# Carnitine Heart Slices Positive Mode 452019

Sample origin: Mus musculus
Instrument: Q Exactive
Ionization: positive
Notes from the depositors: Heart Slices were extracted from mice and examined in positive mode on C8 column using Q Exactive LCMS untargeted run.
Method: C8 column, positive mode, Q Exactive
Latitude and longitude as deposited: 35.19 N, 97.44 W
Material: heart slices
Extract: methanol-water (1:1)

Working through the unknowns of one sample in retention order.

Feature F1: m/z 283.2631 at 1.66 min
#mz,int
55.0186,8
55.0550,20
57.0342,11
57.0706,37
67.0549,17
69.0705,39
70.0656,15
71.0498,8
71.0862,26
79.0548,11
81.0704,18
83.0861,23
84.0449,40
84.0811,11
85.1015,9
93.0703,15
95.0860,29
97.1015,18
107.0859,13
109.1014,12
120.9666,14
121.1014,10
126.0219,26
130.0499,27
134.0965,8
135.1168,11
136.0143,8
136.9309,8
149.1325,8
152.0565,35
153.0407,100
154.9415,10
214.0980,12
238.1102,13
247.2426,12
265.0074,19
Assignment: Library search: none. Formula: undetermined. Precursor loses 2 H2O to 247.2426. Small ions: 109.1014 C8H13+, 97.1015 C7H13+, 95.0860 C7H11+, 85.1015 C6H13+, 83.0861 C6H11+, 81.0704 C6H9+, 79.0548 C6H7+, 71.0862 C5H11+, 71.0498 C4H7O+, 70.0656 C4H8N+, 69.0705 C5H9+, 67.0549 C5H7+, 57.0706 C4H9+, 57.0342 C3H5O+, 55.0550 C4H7+, 55.0186 C3H3O+. Possible markers: 70.0656 (proline immonium).

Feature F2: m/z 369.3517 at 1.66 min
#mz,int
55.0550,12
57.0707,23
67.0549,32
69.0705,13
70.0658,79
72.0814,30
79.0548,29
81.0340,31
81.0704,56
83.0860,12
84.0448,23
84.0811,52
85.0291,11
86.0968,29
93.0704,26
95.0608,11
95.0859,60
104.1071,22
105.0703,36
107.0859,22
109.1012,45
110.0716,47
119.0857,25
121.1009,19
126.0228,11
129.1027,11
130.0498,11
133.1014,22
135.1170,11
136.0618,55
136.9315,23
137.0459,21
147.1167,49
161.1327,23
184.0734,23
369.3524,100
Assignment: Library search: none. Formula: undetermined. Small ions: 161.1327 C12H17+, 147.1167 C11H15+, 135.1170 C10H15+, 133.1014 C10H13+, 130.0498 C5H8NO3+, 129.1027 C6H13N2O+, 121.1009 C9H13+, 119.0857 C9H11+, 110.0716 C5H8N3+, 109.1012 C8H13+, 107.0859 C8H11+, 105.0703 C8H9+, 104.1071 C5H14NO+, 95.0859 C7H11+, 95.0608 C5H7N2+, 93.0704 C7H9+, 86.0968 C5H12N+, 85.0291 C4H5O2+, 84.0811 C5H10N+, 84.0448 C4H6NO+, 83.0860 C6H11+, 81.0704 C6H9+, 81.0340 C5H5O+, 79.0548 C6H7+, 72.0814 C4H10N+, 70.0658 C4H8N+, 69.0705 C5H9+, 67.0549 C5H7+, 57.0707 C4H9+, 55.0550 C4H7+. Possible markers: 110.0716 (histidine immonium), 104.1071 (choline), 84.0811 (lysine or pipecolate immonium).

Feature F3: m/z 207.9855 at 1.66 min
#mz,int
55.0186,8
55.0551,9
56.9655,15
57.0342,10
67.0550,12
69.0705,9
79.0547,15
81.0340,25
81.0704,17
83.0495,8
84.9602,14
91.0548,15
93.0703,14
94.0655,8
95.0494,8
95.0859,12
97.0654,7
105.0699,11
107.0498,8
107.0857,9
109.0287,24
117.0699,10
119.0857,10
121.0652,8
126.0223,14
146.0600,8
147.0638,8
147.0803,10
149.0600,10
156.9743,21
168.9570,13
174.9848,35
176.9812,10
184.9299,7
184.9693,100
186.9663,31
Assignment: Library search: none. Formula: undetermined.

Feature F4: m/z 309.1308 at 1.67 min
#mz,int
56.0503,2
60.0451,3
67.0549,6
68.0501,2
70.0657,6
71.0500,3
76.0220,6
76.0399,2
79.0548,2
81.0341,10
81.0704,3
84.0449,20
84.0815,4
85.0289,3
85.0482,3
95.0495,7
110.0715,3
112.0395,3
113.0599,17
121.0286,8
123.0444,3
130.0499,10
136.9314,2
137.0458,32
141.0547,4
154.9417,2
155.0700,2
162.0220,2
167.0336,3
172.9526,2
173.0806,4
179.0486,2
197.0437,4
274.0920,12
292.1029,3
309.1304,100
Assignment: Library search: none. Tentative formulas, best first: C12H17N6O4+ (89% of fragment height). Small ions: 130.0499 C5H8NO3+, 112.0395 C5H6NO2+, 110.0715 C5H8N3+, 95.0495 C6H7O+, 85.0289 C4H5O2+, 84.0815 C5H10N+, 84.0449 C4H6NO+, 81.0704 C6H9+, 81.0341 C5H5O+, 79.0548 C6H7+, 76.0399 C2H6NO2+, 71.0500 C4H7O+, 70.0657 C4H8N+, 68.0501 C4H6N+, 67.0549 C5H7+, 60.0451 C2H6NO+, 56.0503 C3H6N+. Possible markers: 84.0449 (glutamate or glutamine fragment), 70.0657 (proline immonium).

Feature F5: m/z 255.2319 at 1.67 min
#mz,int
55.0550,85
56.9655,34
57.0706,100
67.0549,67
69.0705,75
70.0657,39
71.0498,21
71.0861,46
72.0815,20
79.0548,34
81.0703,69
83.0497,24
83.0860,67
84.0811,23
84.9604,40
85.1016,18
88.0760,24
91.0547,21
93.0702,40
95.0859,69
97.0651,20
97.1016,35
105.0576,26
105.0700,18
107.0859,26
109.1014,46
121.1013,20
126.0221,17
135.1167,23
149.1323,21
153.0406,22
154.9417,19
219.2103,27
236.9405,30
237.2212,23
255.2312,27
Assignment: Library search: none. Formula: undetermined. Small ions: 109.1014 C8H13+, 97.1016 C7H13+, 95.0859 C7H11+, 85.1016 C6H13+, 83.0860 C6H11+, 83.0497 C5H7O+, 81.0703 C6H9+, 71.0861 C5H11+, 71.0498 C4H7O+, 69.0705 C5H9+, 67.0549 C5H7+, 57.0706 C4H9+, 55.0550 C4H7+.

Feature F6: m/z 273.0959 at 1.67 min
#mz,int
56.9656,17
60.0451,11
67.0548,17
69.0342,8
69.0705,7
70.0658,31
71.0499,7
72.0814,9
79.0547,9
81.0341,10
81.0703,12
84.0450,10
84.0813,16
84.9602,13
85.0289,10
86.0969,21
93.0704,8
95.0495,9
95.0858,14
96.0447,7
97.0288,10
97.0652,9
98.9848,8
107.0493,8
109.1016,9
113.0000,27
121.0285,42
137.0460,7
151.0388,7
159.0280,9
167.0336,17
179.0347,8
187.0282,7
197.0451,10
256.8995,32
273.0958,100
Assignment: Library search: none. Formula: undetermined. Precursor loses C6H8O6 to 97.0652. Small ions: 109.1016 C8H13+, 97.0652 C6H9O+, 97.0288 C5H5O2+, 96.0447 C5H6NO+, 95.0858 C7H11+, 95.0495 C6H7O+, 93.0704 C7H9+, 86.0969 C5H12N+, 85.0289 C4H5O2+, 84.0813 C5H10N+, 84.0450 C4H6NO+, 81.0703 C6H9+, 81.0341 C5H5O+, 79.0547 C6H7+, 72.0814 C4H10N+, 71.0499 C4H7O+, 70.0658 C4H8N+, 69.0705 C5H9+, 69.0342 C4H5O+, 67.0548 C5H7+, 60.0451 C2H6NO+. Possible markers: 86.0969 (leucine or isoleucine immonium), 84.0813 (lysine or pipecolate immonium), 84.0450 (glutamate or glutamine fragment).

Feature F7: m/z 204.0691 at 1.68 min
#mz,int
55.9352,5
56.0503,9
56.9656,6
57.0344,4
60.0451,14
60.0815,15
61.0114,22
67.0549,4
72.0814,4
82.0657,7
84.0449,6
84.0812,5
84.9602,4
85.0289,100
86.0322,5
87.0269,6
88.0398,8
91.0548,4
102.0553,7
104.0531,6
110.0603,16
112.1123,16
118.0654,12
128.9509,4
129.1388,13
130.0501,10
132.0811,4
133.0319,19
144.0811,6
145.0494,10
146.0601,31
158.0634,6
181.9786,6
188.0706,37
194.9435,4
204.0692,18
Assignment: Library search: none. Formula: undetermined. Small ions: 130.0501 C5H8NO3+, 112.1123 C7H14N+, 102.0553 C4H8NO2+, 88.0398 C3H6NO2+, 85.0289 C4H5O2+, 84.0812 C5H10N+, 84.0449 C4H6NO+, 82.0657 C5H8N+, 60.0815 C3H10N+, 60.0451 C2H6NO+, 56.0503 C3H6N+. Possible markers: 85.0289 (the acylcarnitine marker).

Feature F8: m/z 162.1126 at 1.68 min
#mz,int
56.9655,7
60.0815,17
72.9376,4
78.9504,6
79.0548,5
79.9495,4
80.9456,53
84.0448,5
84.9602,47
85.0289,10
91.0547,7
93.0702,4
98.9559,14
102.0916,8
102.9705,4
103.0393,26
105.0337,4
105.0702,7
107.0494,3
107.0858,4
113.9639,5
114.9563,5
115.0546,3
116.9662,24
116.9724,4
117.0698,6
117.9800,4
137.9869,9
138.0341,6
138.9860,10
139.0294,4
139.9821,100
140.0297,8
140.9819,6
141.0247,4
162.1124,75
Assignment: Composition C7H16NO3+; not identified further. Much of the strong signal is not assigned to this ion.

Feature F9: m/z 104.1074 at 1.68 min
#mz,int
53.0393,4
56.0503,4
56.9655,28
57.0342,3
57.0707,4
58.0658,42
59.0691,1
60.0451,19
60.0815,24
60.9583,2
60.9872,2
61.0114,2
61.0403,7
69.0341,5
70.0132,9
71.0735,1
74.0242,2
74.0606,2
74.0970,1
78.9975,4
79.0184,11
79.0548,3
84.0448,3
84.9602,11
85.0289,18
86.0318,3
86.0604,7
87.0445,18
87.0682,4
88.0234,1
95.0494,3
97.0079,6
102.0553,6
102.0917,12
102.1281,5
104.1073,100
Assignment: Tentative composition C5H14NO+.

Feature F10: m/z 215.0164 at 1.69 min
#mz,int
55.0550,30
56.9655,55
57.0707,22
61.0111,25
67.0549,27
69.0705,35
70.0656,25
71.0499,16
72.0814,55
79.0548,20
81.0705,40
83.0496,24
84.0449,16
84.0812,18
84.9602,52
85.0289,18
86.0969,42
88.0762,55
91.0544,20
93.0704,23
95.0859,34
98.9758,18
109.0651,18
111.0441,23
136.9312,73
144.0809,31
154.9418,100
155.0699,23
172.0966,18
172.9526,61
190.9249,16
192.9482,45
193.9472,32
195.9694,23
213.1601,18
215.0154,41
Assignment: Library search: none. Formula: undetermined. Small ions: 85.0289 C4H5O2+.

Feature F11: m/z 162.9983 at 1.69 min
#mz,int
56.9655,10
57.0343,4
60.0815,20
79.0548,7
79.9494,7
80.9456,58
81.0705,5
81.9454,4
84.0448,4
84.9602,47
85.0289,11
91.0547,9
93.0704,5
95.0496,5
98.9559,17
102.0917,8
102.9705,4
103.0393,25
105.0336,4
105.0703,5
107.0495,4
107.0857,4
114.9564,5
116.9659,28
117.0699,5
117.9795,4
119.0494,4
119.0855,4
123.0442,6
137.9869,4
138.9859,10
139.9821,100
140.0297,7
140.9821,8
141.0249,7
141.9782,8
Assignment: Reads as inorganic or metal-containing ion.

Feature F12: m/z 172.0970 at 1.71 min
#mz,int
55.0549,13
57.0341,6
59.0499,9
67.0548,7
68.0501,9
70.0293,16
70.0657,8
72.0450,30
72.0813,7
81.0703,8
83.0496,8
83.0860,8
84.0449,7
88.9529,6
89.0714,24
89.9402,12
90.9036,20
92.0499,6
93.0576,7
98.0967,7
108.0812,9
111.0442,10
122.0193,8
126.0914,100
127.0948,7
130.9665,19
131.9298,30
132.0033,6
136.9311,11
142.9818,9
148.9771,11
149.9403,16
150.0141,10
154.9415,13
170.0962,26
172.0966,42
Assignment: Likely formula C8H13NO3 ([M+H]+, ion C8H14NO3+).

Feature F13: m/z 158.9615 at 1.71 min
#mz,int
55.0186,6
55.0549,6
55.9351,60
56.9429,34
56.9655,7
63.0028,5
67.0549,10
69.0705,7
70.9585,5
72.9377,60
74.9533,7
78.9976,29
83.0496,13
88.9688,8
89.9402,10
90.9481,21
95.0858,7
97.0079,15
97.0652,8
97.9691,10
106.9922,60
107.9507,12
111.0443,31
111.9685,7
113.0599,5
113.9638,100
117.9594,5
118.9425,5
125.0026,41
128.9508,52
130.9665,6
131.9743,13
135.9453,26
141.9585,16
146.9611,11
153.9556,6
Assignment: Reads as inorganic or metal-containing ion.

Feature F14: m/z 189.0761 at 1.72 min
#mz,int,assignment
55.0186,22,C3H3O+
55.0549,12,C4H7+
56.9655,26,
57.0342,10,C3H5O+
59.0499,11,C3H7O+
67.0548,65,C5H7+
80.9456,22,
81.0704,16,C6H9+
83.0496,24,C5H7O+
84.9601,12,
85.0289,15,C4H5O2+
87.0446,18,C4H7O2+
88.0220,17,
91.0546,14,C7H7+ (loss of CH6O5)
95.0495,14,C6H7O+ (loss of C2H6O4)
97.0288,18,C5H5O2+ (loss of C3H8O3)
98.9558,10,
101.0599,33,C5H9O2+ (loss of C3H4O3)
105.0701,11,
105.9634,10,
111.0443,100,C6H7O2+ (loss of C2H6O3)
115.0390,26,C5H7O3+ (loss of C3H6O2)
116.9663,32,
117.0699,10,
118.0652,33,
129.0547,33,C6H9O3+ (loss of C2H4O2)
136.9313,11,
139.0389,30,C7H7O3+ (loss of CH6O2)
139.9821,19,
142.9818,36,
144.0808,14,
146.0600,60,
157.0495,45,C7H9O4+ (loss of CH4O)
162.0544,12,
167.9767,42,
189.0739,11,
Assignment: Tentative composition C8H13O5+. The call may need more than this one scan.
Ranked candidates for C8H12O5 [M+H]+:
  2-[(2S,5R)-5-(carboxymethyl)oxolan-2-yl]acetic acid, O=C(O)CC1CCC(CC(=O)O)O1, p=0.26
  not listed, p=0.74

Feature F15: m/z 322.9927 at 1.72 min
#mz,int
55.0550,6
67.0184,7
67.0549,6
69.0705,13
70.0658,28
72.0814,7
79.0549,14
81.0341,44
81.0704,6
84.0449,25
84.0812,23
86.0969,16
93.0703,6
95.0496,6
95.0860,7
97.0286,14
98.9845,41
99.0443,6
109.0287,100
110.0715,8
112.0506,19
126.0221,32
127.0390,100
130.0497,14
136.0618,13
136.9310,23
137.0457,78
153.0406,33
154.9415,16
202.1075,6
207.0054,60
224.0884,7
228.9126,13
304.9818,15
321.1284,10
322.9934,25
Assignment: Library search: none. Formula: undetermined. Small ions: 112.0506 C4H6N3O+, 110.0715 C5H8N3+, 95.0860 C7H11+, 95.0496 C6H7O+, 93.0703 C7H9+, 86.0969 C5H12N+, 84.0812 C5H10N+, 84.0449 C4H6NO+, 81.0704 C6H9+, 81.0341 C5H5O+, 79.0549 C6H7+, 72.0814 C4H10N+, 70.0658 C4H8N+, 69.0705 C5H9+, 67.0549 C5H7+, 67.0184 C4H3O+, 55.0550 C4H7+. Possible markers: 86.0969 (leucine or isoleucine immonium), 84.0812 (lysine or pipecolate immonium), 84.0449 (glutamate or glutamine fragment).

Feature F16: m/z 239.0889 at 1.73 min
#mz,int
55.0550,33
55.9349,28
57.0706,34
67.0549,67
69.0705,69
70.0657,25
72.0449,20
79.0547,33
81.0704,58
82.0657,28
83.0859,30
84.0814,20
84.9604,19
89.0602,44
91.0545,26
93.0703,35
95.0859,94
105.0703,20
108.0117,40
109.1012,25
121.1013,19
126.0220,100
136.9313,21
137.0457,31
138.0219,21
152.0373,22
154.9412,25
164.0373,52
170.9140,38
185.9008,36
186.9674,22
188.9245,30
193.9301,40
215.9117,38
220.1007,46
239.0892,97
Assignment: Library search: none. Formula: undetermined. Small ions: 109.1012 C8H13+, 95.0859 C7H11+, 93.0703 C7H9+, 89.0602 C4H9O2+, 83.0859 C6H11+, 82.0657 C5H8N+, 81.0704 C6H9+, 79.0547 C6H7+, 72.0449 C3H6NO+, 69.0705 C5H9+, 67.0549 C5H7+, 57.0706 C4H9+, 55.0550 C4H7+. Possible markers: 89.0602 (polyethylene glycol unit).
